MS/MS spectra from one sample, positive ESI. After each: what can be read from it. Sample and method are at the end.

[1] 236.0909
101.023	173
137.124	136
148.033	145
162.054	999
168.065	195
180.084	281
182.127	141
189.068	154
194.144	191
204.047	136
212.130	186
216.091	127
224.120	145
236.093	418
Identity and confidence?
Ion C12H14NO4+, likely [M+H]+ of C12H13NO4; structure open. RT 173 s.

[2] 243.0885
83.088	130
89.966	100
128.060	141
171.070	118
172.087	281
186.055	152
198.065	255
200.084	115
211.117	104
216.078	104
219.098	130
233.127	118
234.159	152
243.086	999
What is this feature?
Ion formula probably C12H11N4O2+. A better scan would help confirm this. RT 173 s.

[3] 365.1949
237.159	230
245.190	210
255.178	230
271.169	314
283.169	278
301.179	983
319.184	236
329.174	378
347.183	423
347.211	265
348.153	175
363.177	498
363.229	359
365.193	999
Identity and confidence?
Ion C20H29O6+, likely [M+H]+ of C20H28O6; structure open. RT 174 s.

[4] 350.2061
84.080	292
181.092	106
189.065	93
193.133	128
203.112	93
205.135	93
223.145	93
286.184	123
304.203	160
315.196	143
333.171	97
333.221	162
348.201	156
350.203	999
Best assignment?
Ion formula probably C18H28N3O4+. RT 174 s.

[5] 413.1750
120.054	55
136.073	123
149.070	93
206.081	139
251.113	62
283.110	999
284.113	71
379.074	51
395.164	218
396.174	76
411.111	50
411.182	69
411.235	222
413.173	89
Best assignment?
Ion formula probably C19H29N2O6S+. A better scan would help confirm this. RT 174 s.
Annotated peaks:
- m/z 413.173 precursor
- m/z 395.164 C19H27N2O5S+ (loss of H2O)
- m/z 283.110 C13H19N2O3S+
- m/z 206.081 C11H12NO3+
- m/z 149.070 C8H9N2O+

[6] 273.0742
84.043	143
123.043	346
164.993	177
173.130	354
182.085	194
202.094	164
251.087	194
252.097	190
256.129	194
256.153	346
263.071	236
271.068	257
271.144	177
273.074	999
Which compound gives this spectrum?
The ion is C15H13O5+. A better scan would help confirm this. Some main peaks are unassigned, so the spectrum may be mixed. RT 174 s.

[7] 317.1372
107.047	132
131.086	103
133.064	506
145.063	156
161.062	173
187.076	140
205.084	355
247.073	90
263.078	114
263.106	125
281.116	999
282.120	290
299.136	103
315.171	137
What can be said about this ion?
Ion C18H21O5+, likely [M+H]+ of C18H20O5; structure open. RT 175 s.
Annotated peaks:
- m/z 281.116 C18H17O3+ (loss of 2 H2O)
- m/z 263.106 C18H15O2+ (loss of 3 H2O)
- m/z 247.073 C17H11O2+ (loss of CH10O3)
- m/z 205.084 C12H13O3+
- m/z 145.063 C10H9O+
- m/z 133.064 C9H9O+
- m/z 131.086 C10H11+

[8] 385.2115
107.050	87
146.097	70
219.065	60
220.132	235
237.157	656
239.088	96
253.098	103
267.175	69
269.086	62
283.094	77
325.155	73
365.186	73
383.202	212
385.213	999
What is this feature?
Ion formula probably C22H29N2O4+. A better scan would help confirm this. RT 175 s.
Annotated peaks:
- m/z 385.213 precursor
- m/z 283.094 C17H15O4+
- m/z 237.157 C13H21N2O2+
- m/z 220.132 C13H18NO2+
- m/z 219.065 C12H11O4+
- m/z 107.050 C7H7O+

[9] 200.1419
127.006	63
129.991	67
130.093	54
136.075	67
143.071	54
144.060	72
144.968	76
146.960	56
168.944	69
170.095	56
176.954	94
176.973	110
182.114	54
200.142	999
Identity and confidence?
The ion is C14H18N+. A better scan would help confirm this. RT 176 s.

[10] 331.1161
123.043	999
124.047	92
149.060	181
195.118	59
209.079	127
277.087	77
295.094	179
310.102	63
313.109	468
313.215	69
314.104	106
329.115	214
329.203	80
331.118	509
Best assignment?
Ion C18H19O6+, likely [M+H]+ of C18H18O6; structure open. RT 177 s.
Annotated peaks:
- m/z 331.118 precursor
- m/z 295.094 C18H15O4+ (loss of 2 H2O)
- m/z 209.079 C11H13O4+
- m/z 149.060 C9H9O2+
- m/z 123.043 C7H7O2+
Possible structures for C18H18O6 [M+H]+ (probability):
- 3,4-bis[(3,4-dihydroxyphenyl)methyl]oxolan-2-one, O=C1OCC(Cc2ccc(O)c(O)c2)C1Cc1ccc(O)c(O)c1 0.06
- COc1cc(O)c2c(c1C)OCC(Cc1ccc(O)c(O)c1)C2=O 0.05
- not listed 0.89

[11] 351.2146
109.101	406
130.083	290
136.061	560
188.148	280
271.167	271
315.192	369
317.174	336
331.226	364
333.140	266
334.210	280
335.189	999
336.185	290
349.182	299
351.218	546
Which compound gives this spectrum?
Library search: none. No confident formula. Losses from the precursor: 2 H2O to 315.192. By mass alone: 109.101 C8H13+. RT 178 s.

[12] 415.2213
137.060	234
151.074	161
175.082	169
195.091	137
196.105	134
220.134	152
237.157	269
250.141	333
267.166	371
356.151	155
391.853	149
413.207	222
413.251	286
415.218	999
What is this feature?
Ion formula probably C23H31N2O5+. A better scan would help confirm this. RT 180 s.

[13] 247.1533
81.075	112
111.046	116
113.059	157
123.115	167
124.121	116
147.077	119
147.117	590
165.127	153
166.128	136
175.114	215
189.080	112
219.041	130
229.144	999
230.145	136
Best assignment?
Ion formula probably C12H23O5+. This ion alone may not settle the call. RT 182 s.

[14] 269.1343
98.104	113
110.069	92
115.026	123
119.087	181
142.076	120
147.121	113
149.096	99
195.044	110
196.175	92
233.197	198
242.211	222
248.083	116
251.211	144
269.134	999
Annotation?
Ion formula probably C12H22NaO5+. This ion alone may not settle the call. RT 183 s.

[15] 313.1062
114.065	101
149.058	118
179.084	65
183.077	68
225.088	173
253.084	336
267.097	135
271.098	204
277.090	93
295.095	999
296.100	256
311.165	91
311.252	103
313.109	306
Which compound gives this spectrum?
Ion C18H17O5+, likely [M+H]+ of C18H16O5; structure open. RT 183 s.
Annotated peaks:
- m/z 313.109 precursor
- m/z 295.095 C18H15O4+ (loss of H2O)
- m/z 253.084 C16H13O3+ (loss of C2H4O2)
- m/z 179.084 C14H11+

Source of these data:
Species: Mus musculus
Mass spectrometer: maXis
Material: feces
Data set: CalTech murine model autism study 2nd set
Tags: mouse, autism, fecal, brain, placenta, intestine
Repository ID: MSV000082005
